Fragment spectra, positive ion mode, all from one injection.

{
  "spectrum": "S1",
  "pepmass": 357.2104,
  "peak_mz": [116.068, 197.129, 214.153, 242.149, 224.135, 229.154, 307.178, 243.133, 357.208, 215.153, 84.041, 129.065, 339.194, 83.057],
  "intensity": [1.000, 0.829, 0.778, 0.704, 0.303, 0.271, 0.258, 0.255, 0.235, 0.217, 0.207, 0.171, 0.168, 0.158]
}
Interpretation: Best ion formula, uncertain: C16H29N4O5+. A better scan would help confirm this. (p = 0.71). Eluted at 132 s.
Annotated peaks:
  357.208 = precursor
  307.178 = C15H23N4O3+
  243.133 = C11H19N2O4+
  242.149 = C11H20N3O3+
  229.154 = C11H21N2O3+
  214.153 = C10H20N3O2+
  197.129 = C10H17N2O2+
  129.065 = C5H9N2O2+
Structure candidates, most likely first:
  Glu-Lys-Val, CC(C)C(NC(=O)C(CCCCN)NC(=O)C(N)CCC(=O)O)C(=O)O as [M+H-H2O]+: 0.11
  CC(C)C(NC(=O)C(CCCCN)NC(=O)C1CCC(=O)N1)C(=O)O as [M+H]+ (in silico): 0.07
  other: 0.82

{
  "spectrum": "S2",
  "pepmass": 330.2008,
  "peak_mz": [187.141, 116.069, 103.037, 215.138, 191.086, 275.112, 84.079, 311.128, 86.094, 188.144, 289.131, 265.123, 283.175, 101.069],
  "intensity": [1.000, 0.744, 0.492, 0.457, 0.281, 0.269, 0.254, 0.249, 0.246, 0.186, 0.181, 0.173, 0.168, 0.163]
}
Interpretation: Best ion formula, uncertain: C15H28N3O5+. A better scan would help confirm this. (p = 0.73). Eluted at 132 s.
Annotated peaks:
  215.138 = C10H19N2O3+
  187.141 = C9H19N2O2+
  116.069 = C5H10NO2+
  101.069 = C4H9N2O+
  86.094 = C5H12N+
  84.079 = C5H10N+
Structure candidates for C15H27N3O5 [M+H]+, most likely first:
  Ile-Pro-Thr, CCC(C)C(N)C(=O)N1CCCC1C(=O)NC(C(=O)O)C(C)O: 0.19
  Leu-Pro-Thr, CC(C)CC(N)C(=O)N1CCCC1C(=O)NC(C(=O)O)C(C)O: 0.07
  CCC(C)C(N)C(=O)N1CCCC1C(=O)NC(CO)C(=O)OC (in silico): 0.03
  other: 0.71

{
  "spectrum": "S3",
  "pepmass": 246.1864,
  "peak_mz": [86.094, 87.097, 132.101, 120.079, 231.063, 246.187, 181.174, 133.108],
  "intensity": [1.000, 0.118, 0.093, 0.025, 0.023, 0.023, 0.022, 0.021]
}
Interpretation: Best ion formula, uncertain: C12H25N2O3+. What was isolated is the M+1 isotope of that ion. (p = 0.59). Eluted at 133 s.

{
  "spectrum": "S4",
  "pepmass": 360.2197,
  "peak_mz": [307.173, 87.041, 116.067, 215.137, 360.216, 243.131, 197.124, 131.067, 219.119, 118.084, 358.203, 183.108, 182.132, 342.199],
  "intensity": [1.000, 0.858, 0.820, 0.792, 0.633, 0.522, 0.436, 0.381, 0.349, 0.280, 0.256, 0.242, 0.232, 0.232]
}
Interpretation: Small ions: 118.084 C5H12NO2+, 87.041 C4H7O2+. No formula scored well. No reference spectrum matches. Eluted at 135 s.

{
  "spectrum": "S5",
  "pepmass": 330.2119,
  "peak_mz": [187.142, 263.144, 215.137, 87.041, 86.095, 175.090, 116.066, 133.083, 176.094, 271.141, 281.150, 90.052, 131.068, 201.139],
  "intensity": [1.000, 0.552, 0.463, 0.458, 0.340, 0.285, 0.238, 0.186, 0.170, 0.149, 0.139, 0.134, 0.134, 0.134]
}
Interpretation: Small ions: 90.052 C3H8NO2+, 86.095 C5H12N+. Commonly read as 86.095 (leucine or isoleucine immonium), though other structures fit. No formula scored well. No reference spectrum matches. Eluted at 135 s.

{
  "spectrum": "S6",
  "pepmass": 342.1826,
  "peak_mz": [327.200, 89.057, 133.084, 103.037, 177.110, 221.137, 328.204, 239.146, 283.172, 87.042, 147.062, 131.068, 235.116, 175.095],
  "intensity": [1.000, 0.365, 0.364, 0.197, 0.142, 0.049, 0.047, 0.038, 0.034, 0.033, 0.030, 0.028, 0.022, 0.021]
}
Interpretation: Probably not a sample metabolite as such: magnesium adduct ion, MgC18H28N3S+. (p = 0.64). Eluted at 142 s.

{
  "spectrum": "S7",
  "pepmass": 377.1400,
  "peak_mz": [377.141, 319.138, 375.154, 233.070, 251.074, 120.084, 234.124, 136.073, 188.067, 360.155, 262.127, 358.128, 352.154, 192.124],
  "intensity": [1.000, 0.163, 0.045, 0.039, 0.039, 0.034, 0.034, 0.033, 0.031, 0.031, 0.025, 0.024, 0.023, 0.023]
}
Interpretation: Best ion formula, uncertain: C14H26NaO10+. A better scan would help confirm this. Eluted at 143 s.

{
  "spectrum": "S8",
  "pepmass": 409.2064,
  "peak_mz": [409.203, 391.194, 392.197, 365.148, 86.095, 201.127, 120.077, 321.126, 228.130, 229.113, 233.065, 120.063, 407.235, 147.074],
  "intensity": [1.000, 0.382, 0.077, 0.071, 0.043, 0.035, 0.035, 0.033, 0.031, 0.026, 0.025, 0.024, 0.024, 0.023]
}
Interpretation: Losses from the precursor: H2O to 391.194. Small ions: 147.074 C5H11N2O3+, 120.063 C4H10NO3+, 86.095 C5H12N+. No formula scored well. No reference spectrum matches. Eluted at 143 s.

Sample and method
Sample origin: Homo sapiens
Instrument: maXis
Study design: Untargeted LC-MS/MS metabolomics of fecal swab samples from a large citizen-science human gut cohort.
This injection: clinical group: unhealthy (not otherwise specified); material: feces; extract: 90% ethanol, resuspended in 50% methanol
Data set: AmericanGut3K dataset
